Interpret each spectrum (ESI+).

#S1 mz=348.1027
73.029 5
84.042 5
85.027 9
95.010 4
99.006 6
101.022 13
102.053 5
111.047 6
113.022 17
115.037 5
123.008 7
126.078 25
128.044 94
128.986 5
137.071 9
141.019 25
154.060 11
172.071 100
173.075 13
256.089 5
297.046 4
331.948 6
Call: Likely Cc1ncc([N+](=O)[O-])n1CCOC1OC(C(=O)O)C(O)C(O)C1O or a close isomer (C12H17N3O9, [M+H]+). Class: Organooxygen compounds. (p = 0.75). RT 30 s.
Ranked candidates for C12H17N3O9 [M+H]+: 75% Cc1ncc([N+](=O)[O-])n1CCOC1OC(C(=O)O)C(O)C(O)C1O; 25% not listed
Peak formulas, by exact mass: 172.071 C6H10N3O3+; 154.060 C6H8N3O2+; 137.071 C7H9N2O+; 128.044 C4H6N3O2+; 101.022 C4H5O3+; 85.027 C4H5O2+; 73.029 C3H5O2+

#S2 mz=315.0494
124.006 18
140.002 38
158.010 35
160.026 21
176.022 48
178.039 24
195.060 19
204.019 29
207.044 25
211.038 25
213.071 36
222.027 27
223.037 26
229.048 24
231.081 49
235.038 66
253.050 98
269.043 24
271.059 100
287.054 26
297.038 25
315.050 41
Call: Composition C16H11O7+; not identified further. A better scan would help confirm this. (p = 0.92). RT 24 s.
Ranked candidates for C16H10O7 [M+H]+: 7% Wedelolactone, COc1cc(O)c2c(c1)oc(=O)c1c3cc(O)c(O)cc3oc21; 4% 3-(3,4,5-trihydroxy-6-oxoxanthen-9-yl)prop-2-enoic acid, O=C(O)C=Cc1c2ccc(=O)c(O)c-2oc2c(O)c(O)ccc12; 89% not listed
Peak formulas, by exact mass: 315.050 C16H11O7+ precursor; 297.038 C16H9O6+; 287.054 C15H11O6+; 271.059 C15H11O5+; 269.043 C15H9O5+; 253.050 C15H9O4+; 229.048 C13H9O4+; 211.038 C13H7O3+

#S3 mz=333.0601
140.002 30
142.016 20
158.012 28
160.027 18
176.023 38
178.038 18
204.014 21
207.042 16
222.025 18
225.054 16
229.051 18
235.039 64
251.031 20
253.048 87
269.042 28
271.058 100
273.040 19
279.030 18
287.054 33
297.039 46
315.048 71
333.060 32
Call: Ion formula probably C16H13O8+. This ion alone may not settle the call. (p = 0.58). RT 25 s.
Peak formulas, by exact mass: 333.060 C16H13O8+ precursor; 315.048 C16H11O7+; 297.039 C16H9O6+; 287.054 C15H11O6+; 273.040 C14H9O6+; 271.058 C15H11O5+; 269.042 C15H9O5+; 253.048 C15H9O4+; 225.054 C14H9O3+

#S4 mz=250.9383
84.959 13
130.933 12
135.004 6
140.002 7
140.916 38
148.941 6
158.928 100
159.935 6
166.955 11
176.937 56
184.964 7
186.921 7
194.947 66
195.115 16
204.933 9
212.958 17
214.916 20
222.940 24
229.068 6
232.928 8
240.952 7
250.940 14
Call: Likely inorganic or metal-containing ion. (p = 0.80). RT 23 s.

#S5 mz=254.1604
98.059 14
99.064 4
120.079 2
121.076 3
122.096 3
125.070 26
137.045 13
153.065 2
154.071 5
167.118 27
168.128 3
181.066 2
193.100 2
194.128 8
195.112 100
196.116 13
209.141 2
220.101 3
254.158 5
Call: [M+H]+ of C11H19N5O2; a weak lead is Verpacamide A, NC(N)=NCCCC1NC(=O)C2CCCN2C1=O or something close to it. Class: Carboxylic acids and derivatives. (p = 0.65). RT 33 s.
Ranked candidates for C11H19N5O2 [M+H]+: 65% Verpacamide A, NC(N)=NCCCC1NC(=O)C2CCCN2C1=O; 35% not listed
Peak formulas, by exact mass: 254.158 C11H20N5O2+ precursor; 195.112 C10H15N2O2+; 194.128 C10H16N3O+; 167.118 C9H15N2O+; 154.071 C5H8N5O+; 137.045 C5H5N4O+; 125.070 C6H9N2O+; 98.059 C5H8NO+

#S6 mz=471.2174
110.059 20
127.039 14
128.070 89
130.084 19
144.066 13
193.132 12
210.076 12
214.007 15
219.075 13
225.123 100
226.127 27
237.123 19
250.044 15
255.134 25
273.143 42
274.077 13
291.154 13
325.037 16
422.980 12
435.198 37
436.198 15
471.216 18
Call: Ion formula probably C18H35N2O12+. (p = 0.80). RT 19 s.
Peak formulas, by exact mass: 471.216 C18H35N2O12+ precursor; 291.154 C12H23N2O6+; 274.077 C7H16NO10+; 273.143 C12H21N2O5+; 255.134 C12H19N2O4+; 250.044 C12H10O6+•; 237.123 C12H17N2O3+; 225.123 C11H17N2O3+; 219.075 C11H11N2O3+; 210.076 C13H10N2O+•; 193.132 C11H17N2O+; 128.070 C6H10NO2+; 110.059 C6H8NO+

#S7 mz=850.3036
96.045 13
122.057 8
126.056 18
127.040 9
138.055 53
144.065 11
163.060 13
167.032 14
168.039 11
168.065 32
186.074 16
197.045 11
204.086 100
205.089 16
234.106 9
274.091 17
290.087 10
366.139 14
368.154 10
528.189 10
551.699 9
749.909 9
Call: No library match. Formula: undetermined. Small ions: 168.065 C8H10NO3+, 168.039 C6H6N3O3+, 144.065 C6H10NO3+, 138.055 C7H8NO2+, 96.045 C5H6NO+. RT 14 s.

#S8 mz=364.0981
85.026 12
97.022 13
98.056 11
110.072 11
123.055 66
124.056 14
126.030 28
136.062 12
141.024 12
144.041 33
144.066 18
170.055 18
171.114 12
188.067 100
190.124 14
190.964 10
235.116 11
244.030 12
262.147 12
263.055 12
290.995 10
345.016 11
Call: Ion formula probably C12H18N3O10+. (p = 0.59). RT 30 s.
Ranked candidates for C12H17N3O10 [M+H]+: 30% O=C(O)C1OC(OCCn2c([N+](=O)[O-])cnc2CO)C(O)C(O)C1O; 3% O=C(O)C1OC(OCc2ncc([N+](=O)[O-])n2CCO)C(O)C(O)C1O (in silico); 67% not listed
Peak formulas, by exact mass: 244.030 C5H10NO10+; 188.067 C6H10N3O4+; 170.055 C6H8N3O3+; 136.062 C7H8N2O+•; 126.030 C4H4N3O2+; 123.055 C6H7N2O+

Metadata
Sample origin: Mus musculus
Instrument: impact
Study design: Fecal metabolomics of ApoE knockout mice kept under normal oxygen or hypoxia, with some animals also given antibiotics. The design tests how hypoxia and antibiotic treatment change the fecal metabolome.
Material: feces
Genotype: ApoE knockout
Data set: ApoE-Knockout Mice Hypoxia Antibiotics
MassIVE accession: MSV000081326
